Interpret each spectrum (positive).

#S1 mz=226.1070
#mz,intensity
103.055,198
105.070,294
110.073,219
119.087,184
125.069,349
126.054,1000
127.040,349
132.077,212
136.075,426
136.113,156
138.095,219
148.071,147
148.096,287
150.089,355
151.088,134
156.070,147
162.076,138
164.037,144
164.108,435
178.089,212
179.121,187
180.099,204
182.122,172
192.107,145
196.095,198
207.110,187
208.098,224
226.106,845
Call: Mass differences fit CH2O to 196.095. By mass alone: 164.108 C10H14NO+, 136.113 C9H14N+, 127.040 C6H7O3+, 105.070 C8H9+, 103.055 C8H7+. No confident formula. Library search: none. Retention time: 0.7 min.

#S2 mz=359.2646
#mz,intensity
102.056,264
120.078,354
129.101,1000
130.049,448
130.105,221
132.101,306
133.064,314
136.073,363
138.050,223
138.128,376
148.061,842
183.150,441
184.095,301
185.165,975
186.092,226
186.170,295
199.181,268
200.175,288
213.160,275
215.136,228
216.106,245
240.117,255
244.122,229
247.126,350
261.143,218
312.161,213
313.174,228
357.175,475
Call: By mass alone: 138.128 C9H16N+, 102.056 C4H8NO2+. No confident formula. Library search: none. Retention time: 0.7 min.

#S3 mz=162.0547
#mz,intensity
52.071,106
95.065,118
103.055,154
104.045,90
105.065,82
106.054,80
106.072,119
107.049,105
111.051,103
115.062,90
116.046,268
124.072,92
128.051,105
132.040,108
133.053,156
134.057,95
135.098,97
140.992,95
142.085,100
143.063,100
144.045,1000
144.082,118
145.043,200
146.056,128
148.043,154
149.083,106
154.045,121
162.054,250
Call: Mass differences fit H2O to 144.045. By mass alone: 128.051 C9H6N+, 103.055 C8H7+. No confident formula. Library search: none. Retention time: 0.7 min.

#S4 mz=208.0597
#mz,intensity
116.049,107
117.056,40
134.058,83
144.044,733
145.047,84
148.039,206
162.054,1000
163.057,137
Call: Mass differences fit CH2O2 to 162.054, C2H4O2 to 148.039, CH2O2 + H2O to 144.044. By mass alone: 116.049 C8H6N+. Tentative formulas, best first: C8H11NNaO4+ (score 0.13, explains 65%). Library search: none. Retention time: 0.8 min.

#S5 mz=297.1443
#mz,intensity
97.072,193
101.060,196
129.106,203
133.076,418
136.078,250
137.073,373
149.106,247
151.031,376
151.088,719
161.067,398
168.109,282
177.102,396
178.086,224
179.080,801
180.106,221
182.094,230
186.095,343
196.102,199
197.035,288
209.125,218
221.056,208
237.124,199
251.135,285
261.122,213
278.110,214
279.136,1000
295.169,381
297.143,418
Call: Mass differences fit 2 H2O to 261.122. By mass alone: 133.076 C8H9N2+. No confident formula. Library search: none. Retention time: 0.8 min.

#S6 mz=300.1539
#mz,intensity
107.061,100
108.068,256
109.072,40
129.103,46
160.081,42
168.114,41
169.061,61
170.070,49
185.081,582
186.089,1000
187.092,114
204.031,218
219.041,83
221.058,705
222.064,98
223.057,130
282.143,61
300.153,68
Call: By mass alone: 169.061 C7H9N2O3+, 107.061 C6H7N2+. No confident formula. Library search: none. Retention time: 0.8 min.

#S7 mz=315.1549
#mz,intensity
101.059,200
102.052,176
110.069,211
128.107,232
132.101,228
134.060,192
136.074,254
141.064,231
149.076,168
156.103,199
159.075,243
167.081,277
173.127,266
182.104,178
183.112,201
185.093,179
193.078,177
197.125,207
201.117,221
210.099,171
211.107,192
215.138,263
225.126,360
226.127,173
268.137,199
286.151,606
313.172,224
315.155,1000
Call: Mass differences fit C5H8O4 to 183.112. By mass alone: 156.103 C8H14NO2+. No confident formula. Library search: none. Retention time: 0.9 min.

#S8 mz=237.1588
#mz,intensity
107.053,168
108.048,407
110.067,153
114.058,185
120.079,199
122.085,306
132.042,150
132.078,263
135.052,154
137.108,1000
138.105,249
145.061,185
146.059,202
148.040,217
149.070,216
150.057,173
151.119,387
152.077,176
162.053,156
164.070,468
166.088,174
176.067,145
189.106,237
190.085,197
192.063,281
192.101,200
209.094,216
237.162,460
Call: By mass alone: 137.108 C8H13N2+. No confident formula. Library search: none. Retention time: 0.9 min.

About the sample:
Organism: Homo sapiens
Mass spectrometer: maXis
Study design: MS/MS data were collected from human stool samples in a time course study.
Material: stool
Method: maXis instrument, MS/MS
Title: Human Stool Study from Human Stool
